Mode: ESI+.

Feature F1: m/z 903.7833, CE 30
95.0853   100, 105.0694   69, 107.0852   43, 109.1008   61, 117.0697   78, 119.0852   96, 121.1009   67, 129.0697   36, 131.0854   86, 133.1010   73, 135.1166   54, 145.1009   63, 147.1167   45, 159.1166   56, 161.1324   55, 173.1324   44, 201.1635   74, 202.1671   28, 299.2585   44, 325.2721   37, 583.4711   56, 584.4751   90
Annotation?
Best ion formula, uncertain: C56H104NO7+. The spectrum may be mixed. Retention 19.8 min.

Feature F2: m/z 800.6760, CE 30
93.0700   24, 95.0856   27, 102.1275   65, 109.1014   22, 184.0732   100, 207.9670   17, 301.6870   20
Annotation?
By mass alone: 109.1014 C8H13+, 102.1275 C6H16N+, 95.0856 C7H11+, 93.0700 C7H9+. Retention 19.8 min.

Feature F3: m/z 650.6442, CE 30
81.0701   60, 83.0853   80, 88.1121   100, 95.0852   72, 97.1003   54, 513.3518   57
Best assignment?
Best ion formula, uncertain: C42H84NO3+. Retention 19.8 min.
Peaks:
- 81.0701 = C6H9+
- 83.0853 = C6H11+
- 88.1121 = C5H14N+
- 95.0852 = C7H11+
- 97.1003 = C7H13+

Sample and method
Organism: Caenorhabditis elegans
Instrument: Thermo Orbitrap ID-X Tribrid
Sample metadata: genotype: wild type; material: whole worms (day 1 adults); time: day 1 adult; medium: NGM plates with OP50, 51 mM NaCl; method: positive mode lipidomics, C18; sample source: C.Elegans tissue
Study: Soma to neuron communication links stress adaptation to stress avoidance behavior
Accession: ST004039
